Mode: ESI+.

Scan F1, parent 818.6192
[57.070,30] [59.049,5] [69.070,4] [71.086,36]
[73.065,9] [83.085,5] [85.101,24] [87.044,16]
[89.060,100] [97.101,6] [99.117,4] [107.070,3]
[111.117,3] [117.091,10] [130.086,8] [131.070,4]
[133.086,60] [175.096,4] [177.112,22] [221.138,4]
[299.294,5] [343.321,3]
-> [M+NH4]+ of C41H84O14; a weak lead is CCCCCCCCCCCCCCCOCCOCCOCCOCCOCCOCCOCCOCCOCCOCCOCCOCCOCCO or something close to it. Class: Organooxygen compounds. Confidence 0.51. RT = 494 s.
Peak formulas, by exact mass: m/z 57.070 C4H9+; m/z 59.049 C3H7O+; m/z 71.086 C5H11+; m/z 73.065 C4H9O+; m/z 83.085 C6H11+; m/z 85.101 C6H13+; m/z 87.044 C4H7O2+; m/z 89.060 C4H9O2+; m/z 97.101 C7H13+; m/z 117.091 C6H13O2+; m/z 131.070 C6H11O3+; m/z 133.086 C6H13O3+; m/z 177.112 C8H17O4+; m/z 299.294 C19H39O2+
Structure candidates for C41H84O14 [M+NH4]+, most likely first: 51% CCCCCCCCCCCCCCCOCCOCCOCCOCCOCCOCCOCCOCCOCCOCCOCCOCCOCCO; 49% not listed

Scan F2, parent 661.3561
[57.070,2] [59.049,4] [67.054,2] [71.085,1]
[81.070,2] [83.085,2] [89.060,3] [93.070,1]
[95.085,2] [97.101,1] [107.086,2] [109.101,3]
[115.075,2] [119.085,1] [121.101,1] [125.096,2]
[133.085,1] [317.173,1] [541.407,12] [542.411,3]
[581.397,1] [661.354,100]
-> By mass alone: 125.096 C8H13O+, 121.101 C9H13+, 119.085 C9H11+, 115.075 C6H11O2+, 109.101 C8H13+, 107.086 C8H11+, 97.101 C7H13+, 95.085 C7H11+, 93.070 C7H9+, 89.060 C4H9O2+, 83.085 C6H11+, 81.070 C6H9+, 71.085 C5H11+, 67.054 C5H7+, 59.049 C3H7O+, 57.070 C4H9+. Formula: undetermined. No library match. RT = 494 s

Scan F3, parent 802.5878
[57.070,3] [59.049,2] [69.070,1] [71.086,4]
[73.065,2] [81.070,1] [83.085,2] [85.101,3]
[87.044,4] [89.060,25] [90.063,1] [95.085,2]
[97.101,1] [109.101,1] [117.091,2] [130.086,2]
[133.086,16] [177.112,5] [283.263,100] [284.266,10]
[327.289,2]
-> [M+NH4]+ of C40H80O14; probably CCCCCCCCCCCCCCCC(=O)OCCOCCOCCOCCOCCOCCOCCOCCOCCOCCOCCOCCO or a near isomer. Class: Fatty Acyls. Confidence 0.72. RT = 495 s.
Peak formulas, by exact mass: m/z 89.060 C4H9O2+; m/z 133.086 C6H13O3+; m/z 177.112 C8H17O4+; m/z 283.263 C18H35O2+
Structure candidates for C40H80O14 [M+NH4]+, most likely first: 72% CCCCCCCCCCCCCCCC(=O)OCCOCCOCCOCCOCCOCCOCCOCCOCCOCCOCCOCCO; 28% not listed

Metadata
Source given for the study: built environment
Instrument: Q Exactive
Material: cloth surface swab
Extract: 50% ethanol
Setting: office building
Method: C18 positive ESI Q Exactive Plus
Surface location: floor_addIfOfficeOrLab
Study: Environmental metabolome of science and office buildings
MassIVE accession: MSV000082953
